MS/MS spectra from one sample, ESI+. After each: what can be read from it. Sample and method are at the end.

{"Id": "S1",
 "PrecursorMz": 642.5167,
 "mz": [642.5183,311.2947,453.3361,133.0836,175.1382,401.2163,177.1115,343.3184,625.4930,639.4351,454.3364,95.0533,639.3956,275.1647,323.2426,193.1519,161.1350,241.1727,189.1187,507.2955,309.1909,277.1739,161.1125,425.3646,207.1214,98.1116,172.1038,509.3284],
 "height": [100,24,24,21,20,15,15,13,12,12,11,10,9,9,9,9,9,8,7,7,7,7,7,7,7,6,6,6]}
Ion formula probably C33H72NO10+. A better scan would help confirm this. Elutes at 448 s.

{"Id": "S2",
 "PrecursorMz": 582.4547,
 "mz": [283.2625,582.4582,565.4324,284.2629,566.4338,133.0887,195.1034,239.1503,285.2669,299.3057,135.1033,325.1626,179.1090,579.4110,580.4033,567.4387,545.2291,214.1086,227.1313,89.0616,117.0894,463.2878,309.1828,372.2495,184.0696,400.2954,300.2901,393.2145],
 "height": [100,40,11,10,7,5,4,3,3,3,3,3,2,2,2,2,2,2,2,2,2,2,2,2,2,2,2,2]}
[M+NH4]+ of C30H60O9; probably CCCCCCCCCCCCCCCC(=O)OCCOCCOCCOCCOCCOCCOCCO or a near isomer. Confidence 0.72. Elutes at 449 s.
Peaks: 582.4582 = precursor; 565.4324 = C30H61O9+ (NH3 lost); 283.2625 = C18H35O2+
Ranked candidates for C30H60O9 [M+NH4]+: 72% CCCCCCCCCCCCCCCC(=O)OCCOCCOCCOCCOCCOCCOCCO; 28% none of these

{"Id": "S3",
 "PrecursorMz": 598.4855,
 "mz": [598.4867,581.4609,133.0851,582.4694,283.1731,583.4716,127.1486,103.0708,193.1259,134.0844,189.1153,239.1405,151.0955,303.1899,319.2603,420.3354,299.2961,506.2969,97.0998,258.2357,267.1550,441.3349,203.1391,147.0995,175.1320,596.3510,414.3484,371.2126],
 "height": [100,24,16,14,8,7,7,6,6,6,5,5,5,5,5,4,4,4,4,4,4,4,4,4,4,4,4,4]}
Ion formula probably C31H68NO9+. A better scan would help confirm this. Elutes at 450 s.

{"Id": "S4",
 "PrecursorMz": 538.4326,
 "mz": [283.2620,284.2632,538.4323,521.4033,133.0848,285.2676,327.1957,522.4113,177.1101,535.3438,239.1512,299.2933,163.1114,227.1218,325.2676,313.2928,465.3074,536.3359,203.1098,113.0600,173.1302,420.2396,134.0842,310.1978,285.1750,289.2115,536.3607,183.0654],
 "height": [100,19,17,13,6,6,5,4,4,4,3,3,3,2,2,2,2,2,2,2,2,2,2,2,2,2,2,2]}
Tentatively CCCCCCCCCCCCCCCC(=O)OCCOCCOCCOCCOCCOCCO or a related isomer (C28H56O8, [M+NH4]+). Confidence 0.69. Elutes at 450 s.
Peaks: 538.4323 = precursor; 521.4033 = C28H57O8+ (NH3 lost); 283.2620 = C18H35O2+
Ranked candidates for C28H56O8 [M+NH4]+: 69% CCCCCCCCCCCCCCCC(=O)OCCOCCOCCOCCOCCOCCO; 31% none of these

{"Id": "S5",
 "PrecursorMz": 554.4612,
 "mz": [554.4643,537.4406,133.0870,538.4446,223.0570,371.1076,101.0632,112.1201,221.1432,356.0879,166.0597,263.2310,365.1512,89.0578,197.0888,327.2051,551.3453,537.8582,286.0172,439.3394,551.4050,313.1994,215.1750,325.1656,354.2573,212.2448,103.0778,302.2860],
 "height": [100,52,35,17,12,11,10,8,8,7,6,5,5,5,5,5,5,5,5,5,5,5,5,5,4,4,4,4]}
Composition C29H64NO8+; not identified further. A better scan would help confirm this. Elutes at 451 s.

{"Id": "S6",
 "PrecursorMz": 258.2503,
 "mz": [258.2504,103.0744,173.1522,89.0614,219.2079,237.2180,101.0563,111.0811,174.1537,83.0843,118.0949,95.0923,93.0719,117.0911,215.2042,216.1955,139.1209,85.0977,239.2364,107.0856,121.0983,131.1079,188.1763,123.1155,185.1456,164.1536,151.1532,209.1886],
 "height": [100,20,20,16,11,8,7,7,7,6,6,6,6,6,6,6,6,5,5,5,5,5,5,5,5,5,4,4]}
Not annotated. Elutes at 451 s.

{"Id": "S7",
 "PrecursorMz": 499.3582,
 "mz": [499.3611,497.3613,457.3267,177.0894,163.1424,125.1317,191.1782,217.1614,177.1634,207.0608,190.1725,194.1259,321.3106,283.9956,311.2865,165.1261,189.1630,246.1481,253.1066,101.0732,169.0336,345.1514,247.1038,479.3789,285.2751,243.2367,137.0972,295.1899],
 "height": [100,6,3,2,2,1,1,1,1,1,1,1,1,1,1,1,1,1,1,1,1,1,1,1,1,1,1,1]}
Ion formula probably C26H52NaO7+. Another ion of the same compound would help confirm this. Elutes at 452 s.

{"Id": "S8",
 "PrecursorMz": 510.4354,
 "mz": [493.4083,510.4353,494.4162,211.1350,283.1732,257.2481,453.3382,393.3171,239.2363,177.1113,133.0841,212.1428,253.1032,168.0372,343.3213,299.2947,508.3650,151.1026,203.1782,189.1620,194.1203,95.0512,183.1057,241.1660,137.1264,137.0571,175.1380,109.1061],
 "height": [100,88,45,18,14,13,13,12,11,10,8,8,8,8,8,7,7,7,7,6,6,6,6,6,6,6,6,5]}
Tentatively CCCCCCCCCCCCCCCOCCOCCOCCOCCOCCOCCO or a related isomer (C27H56O7, [M+NH4]+). A better scan would help confirm this. Confidence 0.58. Elutes at 452 s.
Peaks: 510.4353 = precursor; 493.4083 = C27H57O7+ (NH3 lost); 283.1732 = C12H27O7+; 257.2481 = C16H33O2+; 239.2363 = C16H31O+; 203.1782 = C15H23+
Ranked candidates for C27H56O7 [M+NH4]+: 58% CCCCCCCCCCCCCCCOCCOCCOCCOCCOCCOCCO; 42% none of these

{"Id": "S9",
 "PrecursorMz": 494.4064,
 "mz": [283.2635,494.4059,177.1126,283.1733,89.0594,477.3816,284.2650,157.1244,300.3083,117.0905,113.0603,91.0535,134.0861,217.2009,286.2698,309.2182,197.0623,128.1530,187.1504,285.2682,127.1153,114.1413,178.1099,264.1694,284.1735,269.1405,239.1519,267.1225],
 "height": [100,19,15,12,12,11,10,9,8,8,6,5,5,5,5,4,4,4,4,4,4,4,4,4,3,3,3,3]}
Composition C26H56NO7+; not identified further. A better scan would help confirm this. Elutes at 452 s.

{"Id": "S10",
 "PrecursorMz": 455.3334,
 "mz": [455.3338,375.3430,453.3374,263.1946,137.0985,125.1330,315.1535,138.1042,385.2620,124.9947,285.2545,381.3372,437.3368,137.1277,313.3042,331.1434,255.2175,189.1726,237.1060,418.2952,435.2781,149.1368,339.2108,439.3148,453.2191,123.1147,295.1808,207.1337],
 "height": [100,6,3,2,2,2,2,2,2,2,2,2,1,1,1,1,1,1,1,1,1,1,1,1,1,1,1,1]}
Ion formula probably C24H48NaO6+. Another ion of the same compound would help confirm this. Elutes at 453 s.

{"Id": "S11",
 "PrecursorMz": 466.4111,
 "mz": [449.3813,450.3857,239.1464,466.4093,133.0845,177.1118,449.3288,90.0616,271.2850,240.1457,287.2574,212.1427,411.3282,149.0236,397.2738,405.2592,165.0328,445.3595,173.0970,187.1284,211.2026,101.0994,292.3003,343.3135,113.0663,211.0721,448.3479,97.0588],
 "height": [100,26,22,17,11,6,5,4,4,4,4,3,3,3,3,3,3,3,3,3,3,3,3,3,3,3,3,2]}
Tentatively CCCCCCCCCCCCCCCOCCOCCOCCOCCOCCO or a related isomer (C25H52O6, [M+NH4]+). Confidence 0.53. Elutes at 453 s.
Peaks: 466.4093 = precursor; 449.3813 = C25H53O6+ (NH3 lost)
Ranked candidates for C25H52O6 [M+NH4]+: 53% CCCCCCCCCCCCCCCOCCOCCOCCOCCOCCO; 47% none of these

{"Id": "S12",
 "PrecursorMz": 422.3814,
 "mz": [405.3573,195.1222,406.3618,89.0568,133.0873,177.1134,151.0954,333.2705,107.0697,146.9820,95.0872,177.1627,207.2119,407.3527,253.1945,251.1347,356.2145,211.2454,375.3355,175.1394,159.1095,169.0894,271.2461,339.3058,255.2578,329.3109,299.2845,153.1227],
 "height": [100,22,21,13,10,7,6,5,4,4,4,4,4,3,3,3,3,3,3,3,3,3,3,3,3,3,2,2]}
Tentatively 2-[2-[2-(2-pentadecoxyethoxy)ethoxy]ethoxy]ethanol, CCCCCCCCCCCCCCCOCCOCCOCCOCCO or a related isomer (C23H48O5, [M+NH4]+). Confidence 0.62. Elutes at 454 s.
Peaks: 405.3573 = C23H49O5+ (NH3 lost); 195.1222 = C8H19O5+; 151.0954 = C6H15O4+; 107.0697 = C4H11O3+
Ranked candidates for C23H48O5 [M+NH4]+: 62% 2-[2-[2-(2-pentadecoxyethoxy)ethoxy]ethoxy]ethanol, CCCCCCCCCCCCCCCOCCOCCOCCOCCO; 38% none of these

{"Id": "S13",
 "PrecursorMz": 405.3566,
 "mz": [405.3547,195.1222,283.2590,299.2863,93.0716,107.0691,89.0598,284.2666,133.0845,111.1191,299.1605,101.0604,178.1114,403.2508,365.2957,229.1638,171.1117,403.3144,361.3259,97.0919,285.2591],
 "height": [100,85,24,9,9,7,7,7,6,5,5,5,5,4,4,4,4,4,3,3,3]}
C23H49O5+; most likely C23H48O5 as [M+H]+. No structure assigned. A better scan would help confirm this. Confidence 0.88. Elutes at 454 s.
Peaks: 405.3547 = precursor; 195.1222 = C8H19O5+; 107.0691 = C4H11O3+; 101.0604 = C5H9O2+
Ranked candidates for C23H48O5 [M+H]+: 25% 2-[2-[2-(2-pentadecoxyethoxy)ethoxy]ethoxy]ethanol, CCCCCCCCCCCCCCCOCCOCCOCCOCCO; 4% 2-[2-[2-(4-tridecoxybutoxy)ethoxy]ethoxy]ethanol, CCCCCCCCCCCCCOCCCCOCCOCCOCCO; 4% 1-[2-[2-[2-(2-pentoxyethoxy)ethoxy]ethoxy]ethoxy]decane, CCCCCCCCCCOCCOCCOCCOCCOCCCCC; 3% 1-[2-[2-[2-(2-heptoxyethoxy)ethoxy]ethoxy]ethoxy]octane, CCCCCCCCOCCOCCOCCOCCOCCCCCCC; 3% 2-[2-[2-(2-pentadecan-8-yloxyethoxy)ethoxy]ethoxy]ethanol, CCCCCCCC(CCCCCCC)OCCOCCOCCOCCO; 61% none of these

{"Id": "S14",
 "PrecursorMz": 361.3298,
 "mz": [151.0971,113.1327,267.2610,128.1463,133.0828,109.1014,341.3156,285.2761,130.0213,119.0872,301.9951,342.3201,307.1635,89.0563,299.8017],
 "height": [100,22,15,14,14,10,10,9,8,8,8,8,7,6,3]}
Tentatively 2-[2-(2-pentadecoxyethoxy)ethoxy]ethanol, CCCCCCCCCCCCCCCOCCOCCOCCO or a related isomer (C21H44O4, [M+H]+). Confidence 0.66. Elutes at 456 s.
Peaks: 151.0971 = C6H15O4+; 113.1327 = C8H17+; 109.1014 = C8H13+
Ranked candidates for C21H44O4 [M+H]+: 66% 2-[2-(2-pentadecoxyethoxy)ethoxy]ethanol, CCCCCCCCCCCCCCCOCCOCCOCCO; 34% none of these

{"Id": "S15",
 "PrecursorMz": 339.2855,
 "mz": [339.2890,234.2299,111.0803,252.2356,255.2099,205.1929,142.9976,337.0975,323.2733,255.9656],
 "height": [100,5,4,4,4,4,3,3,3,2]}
C19H40NaO3+; most likely C19H40O3 as [M+Na]+. No structure assigned. Another ion of the same compound would help confirm this. Confidence 0.77. Elutes at 456 s.
Peaks: 339.2890 = precursor; 111.0803 = C7H11O+

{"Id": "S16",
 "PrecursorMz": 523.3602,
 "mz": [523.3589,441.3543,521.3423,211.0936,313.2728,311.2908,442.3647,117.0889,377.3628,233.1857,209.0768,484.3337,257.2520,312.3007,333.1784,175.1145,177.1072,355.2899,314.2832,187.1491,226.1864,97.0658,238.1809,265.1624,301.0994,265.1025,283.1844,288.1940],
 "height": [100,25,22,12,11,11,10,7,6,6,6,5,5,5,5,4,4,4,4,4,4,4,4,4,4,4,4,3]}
Composition C28H52NaO7+; not identified further. A better scan would help confirm this. Elutes at 458 s.

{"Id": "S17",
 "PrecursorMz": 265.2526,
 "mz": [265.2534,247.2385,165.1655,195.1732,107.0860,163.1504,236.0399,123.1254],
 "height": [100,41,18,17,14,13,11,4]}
Composition C18H33O+; not identified further. Elutes at 458 s.

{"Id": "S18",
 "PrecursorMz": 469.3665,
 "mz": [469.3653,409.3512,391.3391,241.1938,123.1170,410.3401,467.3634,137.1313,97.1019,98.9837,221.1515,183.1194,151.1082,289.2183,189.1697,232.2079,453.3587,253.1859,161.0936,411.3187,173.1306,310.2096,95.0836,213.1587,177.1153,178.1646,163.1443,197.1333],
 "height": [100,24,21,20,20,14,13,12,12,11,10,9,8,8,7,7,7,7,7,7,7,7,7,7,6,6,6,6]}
Ion formula probably C31H49O3+. Elutes at 459 s.

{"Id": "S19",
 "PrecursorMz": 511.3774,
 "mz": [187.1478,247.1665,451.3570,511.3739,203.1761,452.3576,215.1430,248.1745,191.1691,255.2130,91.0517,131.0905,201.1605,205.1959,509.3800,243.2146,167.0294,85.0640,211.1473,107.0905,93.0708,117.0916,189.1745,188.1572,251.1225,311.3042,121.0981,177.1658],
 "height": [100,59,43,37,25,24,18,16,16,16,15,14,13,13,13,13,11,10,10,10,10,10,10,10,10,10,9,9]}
Ion formula probably C33H51O4+. Elutes at 459 s.

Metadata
Organism: Homo sapiens
Acquired on: maXis
Preparation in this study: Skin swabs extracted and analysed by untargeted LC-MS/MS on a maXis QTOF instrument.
Material: skin swab
Clinical group: psoriasis
Study: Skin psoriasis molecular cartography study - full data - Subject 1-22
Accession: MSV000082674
